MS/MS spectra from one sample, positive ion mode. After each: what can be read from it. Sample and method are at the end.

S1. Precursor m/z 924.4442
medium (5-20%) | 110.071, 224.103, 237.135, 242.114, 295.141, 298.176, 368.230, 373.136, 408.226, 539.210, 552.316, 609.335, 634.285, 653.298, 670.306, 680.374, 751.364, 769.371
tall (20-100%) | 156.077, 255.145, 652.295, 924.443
Small ions: 156.077 C6H10N3O2+, 110.071 C5H8N3+. Commonly read as 110.071 (histidine immonium), though other structures fit. Formula: undetermined. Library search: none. It comes off at 118 s.

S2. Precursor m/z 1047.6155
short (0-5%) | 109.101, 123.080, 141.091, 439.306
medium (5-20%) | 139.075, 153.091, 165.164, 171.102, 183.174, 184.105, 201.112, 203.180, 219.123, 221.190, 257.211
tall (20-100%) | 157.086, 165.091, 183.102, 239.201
Small ions: 171.102 C9H15O3+, 165.164 C12H21+, 157.086 C8H13O3+. Formula: undetermined. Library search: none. It comes off at 452 s.

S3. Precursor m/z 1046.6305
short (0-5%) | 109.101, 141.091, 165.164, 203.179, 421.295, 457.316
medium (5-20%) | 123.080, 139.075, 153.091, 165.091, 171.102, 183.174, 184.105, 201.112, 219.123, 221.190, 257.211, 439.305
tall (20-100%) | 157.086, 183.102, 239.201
Small ions: 171.102 C9H15O3+, 157.086 C8H13O3+, 123.080 C8H11O+. Formula: undetermined. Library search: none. It comes off at 479 s.

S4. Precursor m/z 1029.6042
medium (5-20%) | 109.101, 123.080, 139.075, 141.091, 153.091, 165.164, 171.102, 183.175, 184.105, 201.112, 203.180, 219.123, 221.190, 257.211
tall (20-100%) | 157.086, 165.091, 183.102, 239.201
Small ions: 171.102 C9H15O3+, 165.164 C12H21+, 157.086 C8H13O3+, 141.091 C8H13O2+, 123.080 C8H11O+, 109.101 C8H13+. Formula: undetermined. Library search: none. It comes off at 480 s.

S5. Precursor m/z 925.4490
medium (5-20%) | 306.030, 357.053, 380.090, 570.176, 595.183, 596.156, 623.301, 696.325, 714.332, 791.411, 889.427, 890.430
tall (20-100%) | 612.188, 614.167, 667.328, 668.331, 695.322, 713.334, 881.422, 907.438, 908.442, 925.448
Losses from the precursor: H2O to 907.438, 2 H2O to 889.427. Formula: undetermined. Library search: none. It comes off at 512 s.

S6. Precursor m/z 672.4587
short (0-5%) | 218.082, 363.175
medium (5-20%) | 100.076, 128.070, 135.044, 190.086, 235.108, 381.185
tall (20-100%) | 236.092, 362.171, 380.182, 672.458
Small ions: 128.070 C6H10NO2+, 100.076 C5H10NO+. Formula candidates: C38H62N3O7+, score 0.27. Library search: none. It comes off at 539 s.

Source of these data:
Sample origin: Mycobacterium sp. BK558
Instrument: Q Exactive
Study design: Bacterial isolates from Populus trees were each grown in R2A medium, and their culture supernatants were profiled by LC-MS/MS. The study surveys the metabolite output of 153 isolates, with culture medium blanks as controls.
Run details: material: culture supernatant; medium: R2A; strain: Mycobacterium sp. BK558; extract: methanol-water (1:1); method: C18 reverse phase, positive mode, Q Exactive
Project: Populus trees 153 microbial isolates
